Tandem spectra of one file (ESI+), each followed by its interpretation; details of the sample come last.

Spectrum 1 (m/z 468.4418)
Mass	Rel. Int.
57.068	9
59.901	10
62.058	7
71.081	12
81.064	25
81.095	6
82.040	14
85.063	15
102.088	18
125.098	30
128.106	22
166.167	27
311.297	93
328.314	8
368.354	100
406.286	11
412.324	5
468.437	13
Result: Best ion formula, uncertain: C29H58NO3+. Estimated probability 0.77. It comes off at 1667 s.
Chance of each structure for C29H57NO3 [M+H]+: CCCCCCCCCCCCCCCCCC(=O)OCCN1C(C)(C)CC(O)CC1(C)C, p=13%; not listed, p=87%
Annotated peaks: 468.437: C29H58NO3+ precursor; 368.354: C23H46NO2+ (loss of C6H12O); 311.297: C20H39O2+ (loss of C9H19NO); 128.106: C7H14NO+; 125.098: C8H13O+; 85.063: C5H9O+; 62.058: C2H8NO+

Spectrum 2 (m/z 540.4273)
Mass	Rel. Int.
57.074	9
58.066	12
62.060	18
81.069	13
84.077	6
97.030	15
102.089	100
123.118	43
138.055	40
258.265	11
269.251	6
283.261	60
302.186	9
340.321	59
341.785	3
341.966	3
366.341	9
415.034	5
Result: Ion C31H58NO6+, likely [M+H]+ of C31H57NO6; structure open. Estimated probability 0.80. It comes off at 1661 s.
Chance of each structure for C31H57NO6 [M+H]+: CCCCCCCCCCCCCCCC(=O)OCCN1C(C)(C)CC(OC(=O)CCC(=O)O)CC1(C)C (in silico), p=18%; not listed, p=82%
Annotated peaks: 366.341: C23H44NO2+ (loss of C8H14O4); 340.321: C21H42NO2+; 283.261: C18H35O2+; 269.251: C17H33O2+; 138.055: C7H8NO2+; 123.118: C9H15+; 97.030: C5H5O2+; 81.069: C6H9+; 62.060: C2H8NO+; 58.066: C3H8N+

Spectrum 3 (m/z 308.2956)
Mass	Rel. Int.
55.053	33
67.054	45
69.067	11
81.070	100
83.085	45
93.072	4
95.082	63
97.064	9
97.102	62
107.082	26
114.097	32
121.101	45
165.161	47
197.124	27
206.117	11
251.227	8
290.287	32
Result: Best ion formula, uncertain: C20H38NO+. Estimated probability 0.81. It comes off at 1678 s.
Annotated peaks: 290.287: C20H36N+ (loss of H2O); 121.101: C9H13+ (loss of C11H25NO); 97.102: C7H13+; 97.064: C6H9O+; 93.072: C7H9+; 83.085: C6H11+; 81.070: C6H9+; 67.054: C5H7+; 55.053: C4H7+

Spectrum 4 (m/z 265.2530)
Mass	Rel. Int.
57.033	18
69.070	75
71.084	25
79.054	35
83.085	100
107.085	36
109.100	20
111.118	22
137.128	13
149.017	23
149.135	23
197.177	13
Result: Likely the lipid FA 18:1 (C18H34O2, [M+H-H2O]+). Estimated probability 0.77. It comes off at 1662 s.
Annotated peaks: 111.118: C8H15+ (loss of C10H18O); 109.100: C8H13+ (loss of C10H20O); 107.085: C8H11+ (loss of C10H22O); 83.085: C6H11+ (loss of C12H22O); 79.054: C6H7+ (loss of C12H26O); 71.084: C5H11+ (loss of C13H22O); 69.070: C5H9+ (loss of C13H24O); 57.033: C3H5O+

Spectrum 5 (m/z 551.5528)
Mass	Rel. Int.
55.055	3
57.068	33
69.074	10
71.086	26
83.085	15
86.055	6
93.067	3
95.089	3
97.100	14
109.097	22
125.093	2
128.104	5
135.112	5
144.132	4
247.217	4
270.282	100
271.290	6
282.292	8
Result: Best ion formula, uncertain: C35H71N2O2+. Estimated probability 0.79. It comes off at 1677 s.
Annotated peaks: 270.282: C17H36NO+; 247.217: C16H27N2+; 135.112: C5H15N2O2+; 97.100: C7H13+; 83.085: C6H11+; 71.086: C5H11+; 57.068: C4H9+

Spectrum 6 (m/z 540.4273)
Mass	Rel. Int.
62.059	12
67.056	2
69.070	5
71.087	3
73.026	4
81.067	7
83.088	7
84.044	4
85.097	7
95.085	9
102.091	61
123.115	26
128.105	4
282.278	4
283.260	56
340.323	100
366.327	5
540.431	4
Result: Ion C31H58NO6+, likely [M+H]+ of C31H57NO6; structure open. Estimated probability 0.81. It comes off at 1674 s.
Chance of each structure for C31H57NO6 [M+H]+: CCCCCCCCCCCCCCCC(=O)OCCN1C(C)(C)CC(OC(=O)CCC(=O)O)CC1(C)C (in silico), p=18%; not listed, p=82%
Annotated peaks: 540.431: C31H58NO6+ precursor; 340.323: C21H42NO2+; 283.260: C18H35O2+; 282.278: C18H36NO+; 123.115: C9H15+; 102.091: C5H12NO+; 95.085: C7H11+; 84.044: C4H6NO+; 69.070: C5H9+; 62.059: C2H8NO+

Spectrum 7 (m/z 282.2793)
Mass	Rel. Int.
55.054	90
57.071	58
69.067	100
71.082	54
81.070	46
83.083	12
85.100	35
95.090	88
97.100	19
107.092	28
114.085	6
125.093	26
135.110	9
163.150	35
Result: Ion formula C18H36NO+; adduct and structure open. A better scan would help confirm this. Much of the strong signal is not assigned to this ion. It comes off at 1682 s.

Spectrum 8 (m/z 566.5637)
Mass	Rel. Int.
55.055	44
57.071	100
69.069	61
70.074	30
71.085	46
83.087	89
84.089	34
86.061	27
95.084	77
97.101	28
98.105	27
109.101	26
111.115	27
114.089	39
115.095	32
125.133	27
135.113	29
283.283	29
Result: Tentative formulas, best first: C40H72N+ (60% of fragment height). If C40H72N+: main product ions: 125.133 C9H17+, 111.115 C8H15+, 109.101 C8H13+, 97.101 C7H13+, 95.084 C7H11+, 83.087 C6H11+, 71.085 C5H11+, 69.069 C5H9+, 57.071 C4H9+, 55.055 C4H7+. It comes off at 1659 s.

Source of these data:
Species: Streptomyces sp.
Instrument: 6530A Q-TOF LC/MS
Preparation in this study: Bacterial extracts at 300 ng/uL, 2 uL injection, reverse phase C18 LC, positive electrospray ionization on an Agilent 6530A Q-TOF.
Latitude and longitude as deposited: 26.59 N, 102.03 W
Strain: CC228A
Dataset: Mexican Actinobacterial Isolates
Tags: Streptomyces, Nocardia, Natural products
